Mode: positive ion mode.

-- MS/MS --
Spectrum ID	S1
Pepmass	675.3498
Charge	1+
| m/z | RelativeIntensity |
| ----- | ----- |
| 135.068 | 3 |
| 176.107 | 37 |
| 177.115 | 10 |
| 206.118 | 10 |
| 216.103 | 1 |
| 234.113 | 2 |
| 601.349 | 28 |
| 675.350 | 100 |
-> Neutral losses: C2H2O3 to 601.349. Tentative formulas, best first: C35H51N2O11+ 0.08. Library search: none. Elutes at 345 s.

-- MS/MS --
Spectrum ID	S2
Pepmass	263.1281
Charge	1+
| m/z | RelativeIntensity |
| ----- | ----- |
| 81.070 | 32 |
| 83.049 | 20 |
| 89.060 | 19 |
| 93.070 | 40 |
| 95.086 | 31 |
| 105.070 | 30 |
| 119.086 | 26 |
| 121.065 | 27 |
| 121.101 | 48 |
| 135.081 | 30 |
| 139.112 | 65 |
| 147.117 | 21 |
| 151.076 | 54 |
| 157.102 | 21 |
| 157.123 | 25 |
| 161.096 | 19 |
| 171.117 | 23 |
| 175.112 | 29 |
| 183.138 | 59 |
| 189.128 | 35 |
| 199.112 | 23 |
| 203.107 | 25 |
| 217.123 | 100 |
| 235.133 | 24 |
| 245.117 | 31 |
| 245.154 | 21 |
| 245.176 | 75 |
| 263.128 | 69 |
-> Ion C15H19O4+, likely [M+H]+ of C15H18O4; structure open. Elutes at 380 s.
Peaks: 81.070 = C6H9+ | 83.049 = C5H7O+ | 93.070 = C7H9+ | 95.086 = C7H11+ | 105.070 = C8H9+ | 119.086 = C9H11+ | 121.065 = C8H9O+ | 121.101 = C9H13+ | 135.081 = C9H11O+ | 139.112 = C9H15O+ | 147.117 = C11H15+ | 151.076 = C9H11O2+ | 157.102 = C12H13+ | 161.096 = C11H13O+ | 171.117 = C13H15+ (C2H4O4 lost) | 175.112 = C12H15O+ (C3H4O3 lost) | 189.128 = C13H17O+ (C2H2O3 lost) | 199.112 = C14H15O+ (CH2O2 + H2O lost) | 203.107 = C13H15O2+ (C2H4O2 lost) | 217.123 = C14H17O2+ (CH2O2 lost) | 235.133 = C14H19O3+ (CO lost) | 245.117 = C15H17O3+ (H2O lost) | 263.128 = C15H19O4+ precursor

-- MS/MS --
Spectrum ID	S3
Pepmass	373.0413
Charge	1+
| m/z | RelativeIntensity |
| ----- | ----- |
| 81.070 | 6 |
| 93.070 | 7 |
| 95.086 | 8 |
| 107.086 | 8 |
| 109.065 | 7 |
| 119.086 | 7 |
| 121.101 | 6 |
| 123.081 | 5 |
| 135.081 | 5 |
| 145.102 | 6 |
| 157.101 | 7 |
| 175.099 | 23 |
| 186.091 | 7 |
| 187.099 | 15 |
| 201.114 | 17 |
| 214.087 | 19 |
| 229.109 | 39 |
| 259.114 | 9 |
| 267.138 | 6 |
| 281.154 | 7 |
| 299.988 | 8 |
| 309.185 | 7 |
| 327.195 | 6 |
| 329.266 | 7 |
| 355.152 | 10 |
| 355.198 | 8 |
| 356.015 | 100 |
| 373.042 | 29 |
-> Neutral losses: NH3 to 356.015. By mass alone: 157.101 C12H13+, 145.102 C11H13+, 135.081 C9H11O+, 123.081 C8H11O+, 121.101 C9H13+, 119.086 C9H11+, 109.065 C7H9O+, 107.086 C8H11+, 95.086 C7H11+, 93.070 C7H9+, 81.070 C6H9+. Formula: undetermined. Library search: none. Elutes at 381 s.

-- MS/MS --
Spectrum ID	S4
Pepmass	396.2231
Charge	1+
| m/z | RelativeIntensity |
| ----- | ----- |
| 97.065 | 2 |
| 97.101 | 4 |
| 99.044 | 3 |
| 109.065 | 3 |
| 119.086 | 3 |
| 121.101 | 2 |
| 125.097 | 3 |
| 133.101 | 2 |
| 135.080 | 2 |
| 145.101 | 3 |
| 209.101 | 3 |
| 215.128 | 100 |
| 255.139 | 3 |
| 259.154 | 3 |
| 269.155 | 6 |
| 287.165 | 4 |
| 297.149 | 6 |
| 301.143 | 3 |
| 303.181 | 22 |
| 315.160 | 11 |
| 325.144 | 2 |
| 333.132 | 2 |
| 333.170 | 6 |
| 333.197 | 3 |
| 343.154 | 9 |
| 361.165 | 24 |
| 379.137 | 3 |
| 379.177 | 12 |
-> Ion formula probably C17H34NO9+. Elutes at 384 s.
Peaks: 97.101 = C7H13+ | 215.128 = C11H19O4+ | 303.181 = C15H27O6+ (C2H7NO3 lost)

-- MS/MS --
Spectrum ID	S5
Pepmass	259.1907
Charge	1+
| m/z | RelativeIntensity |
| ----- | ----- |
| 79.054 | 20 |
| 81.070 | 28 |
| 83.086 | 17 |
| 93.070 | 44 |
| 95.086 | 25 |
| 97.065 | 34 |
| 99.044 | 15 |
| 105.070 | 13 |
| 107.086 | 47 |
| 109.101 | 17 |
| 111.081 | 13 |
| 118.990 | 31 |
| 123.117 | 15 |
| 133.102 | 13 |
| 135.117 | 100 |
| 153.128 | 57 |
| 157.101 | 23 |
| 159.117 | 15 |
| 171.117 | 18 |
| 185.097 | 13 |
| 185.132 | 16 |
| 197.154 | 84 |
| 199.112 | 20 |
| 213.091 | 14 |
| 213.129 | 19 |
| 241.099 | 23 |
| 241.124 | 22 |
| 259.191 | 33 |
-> Ion C14H27O4+, likely [M+H]+ of C14H26O4; structure open. Elutes at 424 s.
Peaks: 79.054 = C6H7+ | 81.070 = C6H9+ | 83.086 = C6H11+ | 93.070 = C7H9+ | 95.086 = C7H11+ | 97.065 = C6H9O+ | 99.044 = C5H7O2+ | 105.070 = C8H9+ | 107.086 = C8H11+ | 109.101 = C8H13+ | 111.081 = C7H11O+ | 123.117 = C9H15+ | 133.102 = C10H13+ | 135.117 = C10H15+ | 153.128 = C10H17O+ | 157.101 = C12H13+ | 159.117 = C12H15+ | 171.117 = C13H15+ (CH12O4 lost) | 197.154 = C12H21O2+ (C2H6O2 lost) | 259.191 = C14H27O4+ precursor
Possible structures for C14H26O4 [M+H]+ (probability): 0.13 C=CCCCCCCCC(=O)OCCOCCO (in silico) | 0.87 none of these

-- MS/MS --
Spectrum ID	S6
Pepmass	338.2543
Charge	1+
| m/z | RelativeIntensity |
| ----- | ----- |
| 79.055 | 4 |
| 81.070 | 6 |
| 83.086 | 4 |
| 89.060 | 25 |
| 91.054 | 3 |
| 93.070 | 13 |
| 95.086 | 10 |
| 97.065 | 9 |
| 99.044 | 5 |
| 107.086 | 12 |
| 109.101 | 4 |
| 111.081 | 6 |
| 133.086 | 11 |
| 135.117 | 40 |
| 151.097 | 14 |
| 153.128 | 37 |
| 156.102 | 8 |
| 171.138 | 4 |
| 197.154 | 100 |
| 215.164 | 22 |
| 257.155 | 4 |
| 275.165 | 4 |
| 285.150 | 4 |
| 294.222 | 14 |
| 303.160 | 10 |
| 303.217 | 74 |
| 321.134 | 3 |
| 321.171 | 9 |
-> Ion formula probably C16H36NO6+. Elutes at 432 s.
Peaks: 79.055 = C6H7+ | 81.070 = C6H9+ | 83.086 = C6H11+ | 89.060 = C4H9O2+ | 93.070 = C7H9+ | 95.086 = C7H11+ | 97.065 = C6H9O+ | 99.044 = C5H7O2+ | 107.086 = C8H11+ | 111.081 = C7H11O+ | 133.086 = C6H13O3+ | 135.117 = C10H15+ | 151.097 = C6H15O4+ | 153.128 = C10H17O+ | 156.102 = C8H14NO2+ | 171.138 = C10H19O2+ | 303.217 = C16H31O5+ (H2O + NH3 lost)

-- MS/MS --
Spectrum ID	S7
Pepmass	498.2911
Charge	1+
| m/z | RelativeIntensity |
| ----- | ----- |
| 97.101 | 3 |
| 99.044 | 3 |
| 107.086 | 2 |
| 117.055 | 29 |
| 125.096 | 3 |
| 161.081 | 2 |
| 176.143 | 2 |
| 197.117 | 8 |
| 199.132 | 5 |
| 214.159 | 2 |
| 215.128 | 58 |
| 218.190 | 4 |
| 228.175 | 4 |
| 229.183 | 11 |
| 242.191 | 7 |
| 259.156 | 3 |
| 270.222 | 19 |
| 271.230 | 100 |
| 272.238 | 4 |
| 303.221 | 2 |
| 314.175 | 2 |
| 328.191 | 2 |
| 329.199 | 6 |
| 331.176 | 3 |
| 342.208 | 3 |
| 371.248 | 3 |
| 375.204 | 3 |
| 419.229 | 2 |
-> Composition C22H44NO11+; not identified further. Likely class: Carboxylic acids and derivatives. A better scan would help confirm this. Elutes at 446 s.
Peaks: 117.055 = C5H9O3+ | 197.117 = C11H17O3+ | 199.132 = C11H19O3+ | 215.128 = C11H19O4+ | 218.190 = C15H24N+ | 229.183 = C16H23N+• | 242.191 = C17H24N+ | 270.222 = C19H28N+ | 271.230 = C19H29N+• | 272.238 = C19H30N+

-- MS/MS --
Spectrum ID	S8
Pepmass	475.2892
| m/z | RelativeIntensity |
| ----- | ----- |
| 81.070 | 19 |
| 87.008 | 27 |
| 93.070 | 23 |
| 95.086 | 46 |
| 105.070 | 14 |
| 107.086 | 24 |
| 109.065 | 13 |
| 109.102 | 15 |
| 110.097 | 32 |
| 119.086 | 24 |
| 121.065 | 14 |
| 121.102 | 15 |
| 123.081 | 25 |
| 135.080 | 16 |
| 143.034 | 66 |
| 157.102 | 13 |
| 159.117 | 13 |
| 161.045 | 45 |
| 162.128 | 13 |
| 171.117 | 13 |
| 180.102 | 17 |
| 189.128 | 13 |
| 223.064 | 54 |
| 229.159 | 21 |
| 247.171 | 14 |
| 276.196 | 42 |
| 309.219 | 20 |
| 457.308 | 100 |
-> Ion C22H44NaO9+, likely [M+Na]+ of C22H44O9; structure open. Another ion of the same compound would help confirm this. Elutes at 450 s.
Peaks: 81.070 = C6H9+ | 87.008 = C3H3O3+ | 93.070 = C7H9+ | 95.086 = C7H11+ | 105.070 = C8H9+ | 107.086 = C8H11+ | 109.065 = C7H9O+ | 109.102 = C8H13+ | 119.086 = C9H11+ | 121.065 = C8H9O+ | 121.102 = C9H13+ | 123.081 = C8H11O+ | 135.080 = C9H11O+ | 143.034 = C6H7O4+ | 157.102 = C12H13+ | 159.117 = C12H15+ | 161.045 = C6H9O5+ | 171.117 = C13H15+ | 189.128 = C13H17O+ | 229.159 = C16H21O+

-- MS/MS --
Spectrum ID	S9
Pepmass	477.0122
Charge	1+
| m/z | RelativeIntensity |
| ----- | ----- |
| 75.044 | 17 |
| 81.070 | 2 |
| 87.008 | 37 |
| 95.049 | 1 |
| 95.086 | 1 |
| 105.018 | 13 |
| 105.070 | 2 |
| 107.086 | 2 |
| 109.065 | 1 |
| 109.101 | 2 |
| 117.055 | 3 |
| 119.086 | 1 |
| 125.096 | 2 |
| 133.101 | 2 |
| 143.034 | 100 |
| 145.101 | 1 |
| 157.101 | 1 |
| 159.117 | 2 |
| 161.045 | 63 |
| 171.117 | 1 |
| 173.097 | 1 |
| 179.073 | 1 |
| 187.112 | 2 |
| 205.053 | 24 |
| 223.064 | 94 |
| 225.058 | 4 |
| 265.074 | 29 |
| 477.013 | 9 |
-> By mass alone: 161.045 C6H9O5+, 143.034 C6H7O4+, 105.018 C3H5O4+, 87.008 C3H3O3+, 75.044 C3H7O2+. Formula: undetermined. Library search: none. Elutes at 453 s.

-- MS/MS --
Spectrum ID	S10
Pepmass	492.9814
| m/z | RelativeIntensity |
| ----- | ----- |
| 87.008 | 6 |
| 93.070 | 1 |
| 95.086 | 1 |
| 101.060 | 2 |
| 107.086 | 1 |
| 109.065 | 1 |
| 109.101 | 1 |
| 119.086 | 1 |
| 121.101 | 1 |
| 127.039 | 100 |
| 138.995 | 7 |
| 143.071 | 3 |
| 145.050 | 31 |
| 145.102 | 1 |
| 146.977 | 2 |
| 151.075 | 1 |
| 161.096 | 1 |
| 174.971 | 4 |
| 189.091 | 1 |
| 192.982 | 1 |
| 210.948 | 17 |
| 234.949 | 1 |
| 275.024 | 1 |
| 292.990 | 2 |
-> By mass alone: 145.050 C6H9O4+, 127.039 C6H7O3+, 87.008 C3H3O3+. Formula: undetermined. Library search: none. Elutes at 456 s.

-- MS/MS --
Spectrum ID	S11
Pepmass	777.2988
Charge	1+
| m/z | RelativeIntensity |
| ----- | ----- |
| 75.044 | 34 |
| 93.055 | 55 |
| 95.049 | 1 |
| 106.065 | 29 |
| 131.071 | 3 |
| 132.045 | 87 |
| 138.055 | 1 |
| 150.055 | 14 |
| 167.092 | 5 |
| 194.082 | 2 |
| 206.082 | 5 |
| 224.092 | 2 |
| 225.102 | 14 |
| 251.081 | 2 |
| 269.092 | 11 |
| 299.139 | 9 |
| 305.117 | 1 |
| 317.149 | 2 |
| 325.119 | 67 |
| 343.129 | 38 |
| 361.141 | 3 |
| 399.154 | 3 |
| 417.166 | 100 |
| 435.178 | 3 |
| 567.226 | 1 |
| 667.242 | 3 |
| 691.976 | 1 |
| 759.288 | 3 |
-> By mass alone: 106.065 C7H8N+, 93.055 C3H9O3+, 75.044 C3H7O2+. Formula: undetermined. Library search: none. Elutes at 458 s.

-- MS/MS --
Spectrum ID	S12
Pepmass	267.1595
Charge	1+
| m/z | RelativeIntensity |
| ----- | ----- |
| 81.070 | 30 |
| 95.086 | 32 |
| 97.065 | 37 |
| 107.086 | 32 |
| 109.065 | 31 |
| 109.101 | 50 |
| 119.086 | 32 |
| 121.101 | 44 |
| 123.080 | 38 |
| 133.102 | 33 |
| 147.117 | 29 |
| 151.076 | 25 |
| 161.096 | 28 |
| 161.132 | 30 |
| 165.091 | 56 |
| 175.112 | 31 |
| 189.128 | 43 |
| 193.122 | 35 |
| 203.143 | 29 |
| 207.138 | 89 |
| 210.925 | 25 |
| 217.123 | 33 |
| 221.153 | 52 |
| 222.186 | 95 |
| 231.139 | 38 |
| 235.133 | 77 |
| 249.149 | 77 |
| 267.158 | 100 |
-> Composition C15H23O4+; not identified further. Elutes at 470 s.
Peaks: 81.070 = C6H9+ | 95.086 = C7H11+ | 97.065 = C6H9O+ | 107.086 = C8H11+ | 109.065 = C7H9O+ | 109.101 = C8H13+ | 119.086 = C9H11+ | 121.101 = C9H13+ | 123.080 = C8H11O+ | 133.102 = C10H13+ | 147.117 = C11H15+ | 151.076 = C9H11O2+ | 161.096 = C11H13O+ | 161.132 = C12H17+ | 165.091 = C10H13O2+ | 175.112 = C12H15O+ (C3H8O3 lost) | 189.128 = C13H17O+ (C2H6O3 lost) | 193.122 = C12H17O2+ (C3H6O2 lost) | 203.143 = C14H19O+ (CH2O2 + H2O lost) | 207.138 = C13H19O2+ (C2H4O2 lost) | 217.123 = C14H17O2+ (CH6O2 lost) | 221.153 = C14H21O2+ (CH2O2 lost) | 231.139 = C15H19O2+ (2 H2O lost) | 235.133 = C14H19O3+ (CH4O lost) | 249.149 = C15H21O3+ (H2O lost) | 267.158 = C15H23O4+ precursor

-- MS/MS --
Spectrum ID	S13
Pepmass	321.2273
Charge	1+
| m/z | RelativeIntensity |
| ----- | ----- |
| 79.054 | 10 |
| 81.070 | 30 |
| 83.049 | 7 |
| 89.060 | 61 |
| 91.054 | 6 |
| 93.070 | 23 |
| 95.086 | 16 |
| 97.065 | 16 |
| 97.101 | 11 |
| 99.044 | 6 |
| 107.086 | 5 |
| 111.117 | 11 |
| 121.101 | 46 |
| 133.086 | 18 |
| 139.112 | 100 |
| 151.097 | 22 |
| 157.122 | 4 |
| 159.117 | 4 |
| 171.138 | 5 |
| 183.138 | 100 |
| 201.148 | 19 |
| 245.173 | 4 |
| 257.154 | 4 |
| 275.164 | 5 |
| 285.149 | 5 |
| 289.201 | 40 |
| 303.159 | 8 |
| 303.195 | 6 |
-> Ion C16H33O6+, likely [M+H]+ of C16H32O6; structure open. Elutes at 484 s.
Peaks: 79.054 = C6H7+ | 81.070 = C6H9+ | 83.049 = C5H7O+ | 89.060 = C4H9O2+ | 91.054 = C7H7+ | 93.070 = C7H9+ | 95.086 = C7H11+ | 97.065 = C6H9O+ | 97.101 = C7H13+ | 99.044 = C5H7O2+ | 107.086 = C8H11+ | 111.117 = C8H15+ | 121.101 = C9H13+ | 133.086 = C6H13O3+ | 139.112 = C9H15O+ | 151.097 = C6H15O4+ | 157.122 = C9H17O2+ | 159.117 = C12H15+ | 171.138 = C10H19O2+ | 201.148 = C11H21O3+ | 289.201 = C15H29O5+ (CH4O lost)

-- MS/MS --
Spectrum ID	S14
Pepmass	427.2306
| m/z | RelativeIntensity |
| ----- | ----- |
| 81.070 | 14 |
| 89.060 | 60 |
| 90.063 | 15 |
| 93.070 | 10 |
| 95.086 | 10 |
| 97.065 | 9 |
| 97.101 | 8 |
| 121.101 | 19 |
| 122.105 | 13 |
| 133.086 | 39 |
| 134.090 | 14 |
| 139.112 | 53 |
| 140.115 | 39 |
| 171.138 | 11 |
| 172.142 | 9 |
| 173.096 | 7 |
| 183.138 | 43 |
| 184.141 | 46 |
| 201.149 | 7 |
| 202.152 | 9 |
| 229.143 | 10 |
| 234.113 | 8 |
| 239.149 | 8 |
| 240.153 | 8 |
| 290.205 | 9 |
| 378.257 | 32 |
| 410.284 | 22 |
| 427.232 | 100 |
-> Ion formula probably C20H36NaO8+. Elutes at 495 s.
Peaks: 81.070 = C6H9+ | 89.060 = C4H9O2+ | 93.070 = C7H9+ | 95.086 = C7H11+ | 97.065 = C6H9O+ | 97.101 = C7H13+ | 121.101 = C9H13+ | 133.086 = C6H13O3+ | 139.112 = C9H15O+ | 171.138 = C10H19O2+ | 173.096 = C12H13O+ | 183.138 = C11H19O2+ | 201.149 = C11H21O3+ | 229.143 = C12H21O4+ | 239.149 = C10H23O6+ | 427.232 = C20H36NaO8+ precursor

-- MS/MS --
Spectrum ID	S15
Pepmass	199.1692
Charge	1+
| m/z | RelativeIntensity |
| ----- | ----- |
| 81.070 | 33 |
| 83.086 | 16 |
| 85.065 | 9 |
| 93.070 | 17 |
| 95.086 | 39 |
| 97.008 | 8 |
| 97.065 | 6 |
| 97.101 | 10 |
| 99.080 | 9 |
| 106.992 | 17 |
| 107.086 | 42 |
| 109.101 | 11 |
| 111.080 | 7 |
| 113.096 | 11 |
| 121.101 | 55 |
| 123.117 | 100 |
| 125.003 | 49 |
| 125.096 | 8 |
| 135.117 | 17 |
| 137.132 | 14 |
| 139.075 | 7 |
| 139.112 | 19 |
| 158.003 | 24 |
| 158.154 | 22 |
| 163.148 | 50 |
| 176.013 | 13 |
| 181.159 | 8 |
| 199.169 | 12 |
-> Ion C12H23O2+, likely [M+H]+ of C12H22O2; structure open. Elutes at 501 s.
Peaks: 81.070 = C6H9+ | 83.086 = C6H11+ | 85.065 = C5H9O+ | 93.070 = C7H9+ | 95.086 = C7H11+ | 97.065 = C6H9O+ | 97.101 = C7H13+ | 99.080 = C6H11O+ | 107.086 = C8H11+ (C4H12O2 lost) | 109.101 = C8H13+ (C4H10O2 lost) | 111.080 = C7H11O+ (C5H12O lost) | 113.096 = C7H13O+ (C5H10O lost) | 121.101 = C9H13+ (C3H10O2 lost) | 123.117 = C9H15+ (C3H8O2 lost) | 125.096 = C8H13O+ (C4H10O lost) | 135.117 = C10H15+ (C2H8O2 lost) | 137.132 = C10H17+ (C2H6O2 lost) | 139.112 = C9H15O+ (C3H8O lost) | 163.148 = C12H19+ (2 H2O lost) | 181.159 = C12H21O+ (H2O lost) | 199.169 = C12H23O2+ precursor

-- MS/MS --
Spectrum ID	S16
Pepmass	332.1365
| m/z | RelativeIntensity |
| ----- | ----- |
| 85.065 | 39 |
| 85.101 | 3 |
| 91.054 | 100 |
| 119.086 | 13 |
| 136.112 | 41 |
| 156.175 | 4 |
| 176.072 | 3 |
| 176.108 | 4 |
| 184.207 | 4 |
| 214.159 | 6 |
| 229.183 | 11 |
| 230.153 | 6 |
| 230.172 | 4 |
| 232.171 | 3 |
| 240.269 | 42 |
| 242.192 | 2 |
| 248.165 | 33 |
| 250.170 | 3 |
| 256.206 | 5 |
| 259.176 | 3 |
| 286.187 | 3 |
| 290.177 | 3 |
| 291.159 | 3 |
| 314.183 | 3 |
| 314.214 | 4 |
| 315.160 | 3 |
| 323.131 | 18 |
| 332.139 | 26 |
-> By mass alone: 136.112 C9H14N+, 119.086 C9H11+, 91.054 C7H7+, 85.065 C5H9O+. Commonly read as 91.054 (benzyl or tropylium), though other structures fit. Formula: undetermined. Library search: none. Elutes at 504 s.

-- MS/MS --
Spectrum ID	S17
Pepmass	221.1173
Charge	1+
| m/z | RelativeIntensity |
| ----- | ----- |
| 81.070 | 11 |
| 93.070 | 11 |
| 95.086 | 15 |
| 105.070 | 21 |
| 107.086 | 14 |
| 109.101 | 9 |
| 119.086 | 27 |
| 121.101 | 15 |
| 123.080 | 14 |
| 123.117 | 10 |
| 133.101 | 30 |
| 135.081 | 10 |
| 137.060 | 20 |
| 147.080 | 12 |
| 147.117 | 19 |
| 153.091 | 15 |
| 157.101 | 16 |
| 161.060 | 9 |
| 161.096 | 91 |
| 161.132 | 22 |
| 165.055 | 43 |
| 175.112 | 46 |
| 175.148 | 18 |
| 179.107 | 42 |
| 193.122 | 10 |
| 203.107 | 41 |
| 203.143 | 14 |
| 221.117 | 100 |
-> Composition C13H17O3+; not identified further. A better scan would help confirm this. Elutes at 517 s.
Peaks: 81.070 = C6H9+ | 93.070 = C7H9+ | 95.086 = C7H11+ | 105.070 = C8H9+ | 107.086 = C8H11+ | 109.101 = C8H13+ | 119.086 = C9H11+ | 121.101 = C9H13+ | 123.080 = C8H11O+ (C5H6O2 lost) | 123.117 = C9H15+ (C4H2O3 lost) | 133.101 = C10H13+ (C3H4O3 lost) | 135.081 = C9H11O+ (C4H6O2 lost) | 137.060 = C8H9O2+ (C5H8O lost) | 147.080 = C10H11O+ (C3H6O2 lost) | 147.117 = C11H15+ (C2H2O3 lost) | 153.091 = C9H13O2+ (C4H4O lost) | 157.101 = C12H13+ (CH2O2 + H2O lost) | 161.060 = C10H9O2+ (C3H8O lost) | 161.096 = C11H13O+ (C2H4O2 lost) | 165.055 = C9H9O3+ (C4H8 lost) | 175.112 = C12H15O+ (CH2O2 lost) | 179.107 = C11H15O2+ (C2H2O lost) | 193.122 = C12H17O2+ (CO lost) | 203.107 = C13H15O2+ (H2O lost) | 221.117 = C13H17O3+ precursor

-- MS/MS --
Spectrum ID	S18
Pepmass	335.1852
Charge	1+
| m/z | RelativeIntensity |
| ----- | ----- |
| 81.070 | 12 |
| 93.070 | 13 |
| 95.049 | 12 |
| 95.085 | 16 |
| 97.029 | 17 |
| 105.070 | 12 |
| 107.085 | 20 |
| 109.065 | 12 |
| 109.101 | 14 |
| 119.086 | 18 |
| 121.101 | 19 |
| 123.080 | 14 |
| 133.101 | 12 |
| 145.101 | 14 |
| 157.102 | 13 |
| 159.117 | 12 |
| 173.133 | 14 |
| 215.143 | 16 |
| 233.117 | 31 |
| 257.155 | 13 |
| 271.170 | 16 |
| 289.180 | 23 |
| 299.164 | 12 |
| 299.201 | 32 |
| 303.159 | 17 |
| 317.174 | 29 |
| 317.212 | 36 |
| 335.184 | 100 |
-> Composition C19H27O5+; not identified further. Elutes at 521 s.
Peaks: 81.070 = C6H9+ | 93.070 = C7H9+ | 95.049 = C6H7O+ | 95.085 = C7H11+ | 97.029 = C5H5O2+ | 105.070 = C8H9+ | 107.085 = C8H11+ | 109.065 = C7H9O+ | 109.101 = C8H13+ | 119.086 = C9H11+ | 121.101 = C9H13+ | 123.080 = C8H11O+ | 133.101 = C10H13+ | 145.101 = C11H13+ | 157.102 = C12H13+ | 159.117 = C12H15+ | 173.133 = C13H17+ | 215.143 = C15H19O+ | 233.117 = C14H17O3+ | 257.155 = C17H21O2+ (C2H6O3 lost) | 271.170 = C18H23O2+ (CH2O2 + H2O lost) | 289.180 = C18H25O3+ (CH2O2 lost) | 299.164 = C19H23O3+ (2 H2O lost) | 303.159 = C18H23O4+ (CH4O lost) | 317.174 = C19H25O4+ (H2O lost) | 335.184 = C19H27O5+ precursor

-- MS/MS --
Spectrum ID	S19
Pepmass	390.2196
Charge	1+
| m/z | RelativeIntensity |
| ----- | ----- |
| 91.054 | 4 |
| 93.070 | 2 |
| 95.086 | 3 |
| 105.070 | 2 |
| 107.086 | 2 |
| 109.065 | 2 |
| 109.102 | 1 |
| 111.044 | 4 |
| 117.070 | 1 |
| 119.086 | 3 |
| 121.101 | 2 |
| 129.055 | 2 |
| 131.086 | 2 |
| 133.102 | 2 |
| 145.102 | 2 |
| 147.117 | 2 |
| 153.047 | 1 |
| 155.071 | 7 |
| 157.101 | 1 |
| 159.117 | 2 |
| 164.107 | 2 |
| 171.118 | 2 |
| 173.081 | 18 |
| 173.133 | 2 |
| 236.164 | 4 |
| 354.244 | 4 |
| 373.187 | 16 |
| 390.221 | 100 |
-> Neutral losses: HCl to 354.244. By mass alone: 173.133 C13H17+, 173.081 C8H13O4+, 164.107 C10H14NO+, 159.117 C12H15+, 157.101 C12H13+, 155.071 C8H11O3+, 147.117 C11H15+, 145.102 C11H13+, 133.102 C10H13+, 131.086 C10H11+, 129.055 C6H9O3+, 121.101 C9H13+, 119.086 C9H11+, 117.070 C9H9+, 111.044 C6H7O2+, 109.102 C8H13+, 109.065 C7H9O+, 107.086 C8H11+, 105.070 C8H9+, 95.086 C7H11+, 93.070 C7H9+, 91.054 C7H7+. Commonly read as 91.054 (benzyl or tropylium), though other structures fit. Formula: undetermined. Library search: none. Elutes at 523 s.

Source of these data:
Source given for the study: environmental samples
MS platform: Q Exactive
Study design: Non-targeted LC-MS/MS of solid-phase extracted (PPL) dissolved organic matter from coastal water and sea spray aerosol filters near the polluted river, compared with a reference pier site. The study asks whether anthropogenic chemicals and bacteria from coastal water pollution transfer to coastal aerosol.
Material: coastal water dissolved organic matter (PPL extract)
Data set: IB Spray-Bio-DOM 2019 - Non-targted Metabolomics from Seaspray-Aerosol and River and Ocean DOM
